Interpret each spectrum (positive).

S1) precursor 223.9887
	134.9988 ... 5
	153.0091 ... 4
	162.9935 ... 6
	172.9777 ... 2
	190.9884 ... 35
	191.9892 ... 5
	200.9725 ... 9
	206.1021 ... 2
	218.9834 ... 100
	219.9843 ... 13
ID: Reads as metal adduct ion. tR 14 s.

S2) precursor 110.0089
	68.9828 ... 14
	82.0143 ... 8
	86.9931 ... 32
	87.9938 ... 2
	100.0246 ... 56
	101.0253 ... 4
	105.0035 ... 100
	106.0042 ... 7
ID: Likely magnesium adduct ion: MgC3H4NO2+. tR 13 s.

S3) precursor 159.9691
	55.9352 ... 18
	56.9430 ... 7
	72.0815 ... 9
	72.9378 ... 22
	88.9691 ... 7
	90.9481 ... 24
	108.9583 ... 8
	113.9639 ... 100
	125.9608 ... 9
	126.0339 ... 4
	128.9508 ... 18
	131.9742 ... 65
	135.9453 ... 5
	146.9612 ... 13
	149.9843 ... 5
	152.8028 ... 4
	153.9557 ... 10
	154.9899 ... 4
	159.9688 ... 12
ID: Reads as inorganic or metal-containing ion. tR 7 s.

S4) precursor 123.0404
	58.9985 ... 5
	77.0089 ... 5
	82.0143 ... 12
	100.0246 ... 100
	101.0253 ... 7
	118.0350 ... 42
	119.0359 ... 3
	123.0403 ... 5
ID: Likely magnesium adduct ion: MgC4H7N2O+. tR 14 s.

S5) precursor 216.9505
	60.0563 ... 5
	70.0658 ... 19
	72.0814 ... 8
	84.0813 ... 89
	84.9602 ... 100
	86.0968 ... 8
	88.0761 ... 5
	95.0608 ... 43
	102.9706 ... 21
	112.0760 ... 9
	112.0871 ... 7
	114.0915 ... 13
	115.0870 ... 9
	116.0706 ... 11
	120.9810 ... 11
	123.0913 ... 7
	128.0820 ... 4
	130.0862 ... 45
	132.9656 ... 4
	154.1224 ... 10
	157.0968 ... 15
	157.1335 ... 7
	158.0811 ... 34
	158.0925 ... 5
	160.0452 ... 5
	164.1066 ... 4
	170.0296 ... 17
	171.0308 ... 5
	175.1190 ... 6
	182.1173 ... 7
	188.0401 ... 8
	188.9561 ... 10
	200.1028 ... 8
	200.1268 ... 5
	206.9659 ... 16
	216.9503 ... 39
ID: Reads as inorganic or metal-containing ion. A better scan would help confirm this. tR 15 s.

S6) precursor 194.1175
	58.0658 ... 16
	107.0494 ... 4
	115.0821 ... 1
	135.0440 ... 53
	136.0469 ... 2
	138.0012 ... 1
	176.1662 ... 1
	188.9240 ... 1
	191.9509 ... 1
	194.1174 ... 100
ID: [M]+ of C11H16NO2; best candidate, uncertain: (4-carboxyphenyl)methyl-trimethylazanium, C[N+](C)(C)Cc1ccc(C(=O)O)cc1. tR 3 s.
Structure candidates for C11H16NO2 [M]+, most likely first: (4-carboxyphenyl)methyl-trimethylazanium, C[N+](C)(C)Cc1ccc(C(=O)O)cc1, p=57%; (3-carboxyphenyl)methyl-trimethylazanium, C[N+](C)(C)Cc1cccc(C(=O)O)c1, p=6%; not listed, p=37%

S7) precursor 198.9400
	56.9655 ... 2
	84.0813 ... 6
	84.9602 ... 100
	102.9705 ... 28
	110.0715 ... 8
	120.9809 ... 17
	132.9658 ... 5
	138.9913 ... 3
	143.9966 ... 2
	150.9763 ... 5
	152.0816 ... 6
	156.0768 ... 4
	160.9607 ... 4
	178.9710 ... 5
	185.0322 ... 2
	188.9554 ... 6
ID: Reads as inorganic or metal-containing ion. tR 15 s.

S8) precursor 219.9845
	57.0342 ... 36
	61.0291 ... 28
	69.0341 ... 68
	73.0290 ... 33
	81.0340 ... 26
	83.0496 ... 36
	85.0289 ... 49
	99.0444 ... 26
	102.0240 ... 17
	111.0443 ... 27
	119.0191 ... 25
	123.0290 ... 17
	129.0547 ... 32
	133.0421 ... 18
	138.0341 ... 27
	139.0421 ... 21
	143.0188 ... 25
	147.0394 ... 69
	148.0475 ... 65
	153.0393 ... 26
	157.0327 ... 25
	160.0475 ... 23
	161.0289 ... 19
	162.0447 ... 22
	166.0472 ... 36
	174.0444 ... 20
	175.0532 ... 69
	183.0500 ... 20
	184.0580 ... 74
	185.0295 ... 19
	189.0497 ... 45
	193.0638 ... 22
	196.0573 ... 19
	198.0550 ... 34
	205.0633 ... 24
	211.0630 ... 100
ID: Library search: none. Formula: undetermined. tR 16 s.

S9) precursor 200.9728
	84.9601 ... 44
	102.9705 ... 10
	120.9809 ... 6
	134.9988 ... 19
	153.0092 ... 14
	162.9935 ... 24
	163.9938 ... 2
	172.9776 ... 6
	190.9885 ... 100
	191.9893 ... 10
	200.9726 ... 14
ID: Likely calcium adduct ion: CaC8H3NO3+. tR 14 s.

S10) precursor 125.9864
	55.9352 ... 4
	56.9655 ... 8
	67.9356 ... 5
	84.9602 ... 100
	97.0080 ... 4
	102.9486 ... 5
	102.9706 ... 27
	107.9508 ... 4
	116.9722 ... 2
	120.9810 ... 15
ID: Likely calcium adduct ion: CaC3H4NO2+. tR 3 s.

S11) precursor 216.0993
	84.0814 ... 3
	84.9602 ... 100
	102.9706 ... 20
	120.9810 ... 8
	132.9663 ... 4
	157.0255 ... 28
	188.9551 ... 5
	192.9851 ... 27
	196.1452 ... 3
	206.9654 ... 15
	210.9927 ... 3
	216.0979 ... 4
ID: Ion formula probably C11H15NNaO2+. A better scan would help confirm this. Much of the strong signal is not assigned to this ion. tR 13 s.

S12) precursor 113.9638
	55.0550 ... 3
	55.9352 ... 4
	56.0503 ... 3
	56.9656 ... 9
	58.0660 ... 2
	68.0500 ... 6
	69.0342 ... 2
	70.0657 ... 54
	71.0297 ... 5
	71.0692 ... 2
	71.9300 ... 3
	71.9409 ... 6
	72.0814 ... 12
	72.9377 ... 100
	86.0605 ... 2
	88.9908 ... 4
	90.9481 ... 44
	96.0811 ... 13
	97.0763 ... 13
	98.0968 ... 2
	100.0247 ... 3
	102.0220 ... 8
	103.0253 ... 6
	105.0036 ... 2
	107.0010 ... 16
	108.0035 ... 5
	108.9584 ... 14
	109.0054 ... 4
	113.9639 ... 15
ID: Likely iron adduct ion: FeC2H4NO+. tR 15 s.

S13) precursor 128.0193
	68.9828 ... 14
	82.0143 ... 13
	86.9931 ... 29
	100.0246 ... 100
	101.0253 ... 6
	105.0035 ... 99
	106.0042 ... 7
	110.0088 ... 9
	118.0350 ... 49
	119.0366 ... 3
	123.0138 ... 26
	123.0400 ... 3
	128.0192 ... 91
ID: Likely magnesium adduct ion: MgC3H6NO3+. tR 13 s.

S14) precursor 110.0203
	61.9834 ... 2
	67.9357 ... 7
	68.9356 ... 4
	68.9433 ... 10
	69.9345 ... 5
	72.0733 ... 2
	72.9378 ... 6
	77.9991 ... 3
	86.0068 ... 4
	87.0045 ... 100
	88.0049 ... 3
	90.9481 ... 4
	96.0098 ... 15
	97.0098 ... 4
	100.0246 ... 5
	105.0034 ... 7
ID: Likely magnesium adduct ion: MgC2H4N3O+. A better scan would help confirm this. tR 6 s.

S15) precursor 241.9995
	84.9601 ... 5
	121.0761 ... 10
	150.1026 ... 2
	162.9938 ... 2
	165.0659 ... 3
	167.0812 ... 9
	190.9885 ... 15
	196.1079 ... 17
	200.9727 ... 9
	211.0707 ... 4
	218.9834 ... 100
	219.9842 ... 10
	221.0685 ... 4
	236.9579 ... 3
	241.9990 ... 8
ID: Reads as inorganic or metal-containing ion. A better scan would help confirm this. tR 15 s.

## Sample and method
Organism or sample type: Rattus norvegicus
Mass spectrometer: Q Exactive
Sample metadata: treatment: prebiotic diet (GOS and polydextrose); sleep: ad libitum; material: feces; strain: Sprague Dawley; latitude and longitude as deposited: 42.06 N, 87.67 W; extract: methanol-water methanol-water (1:1); time: time point 3; method: C18 reverse phase, positive mode, Q Exactive
Dataset: ONR Primary - Stool and Plasma
Accession: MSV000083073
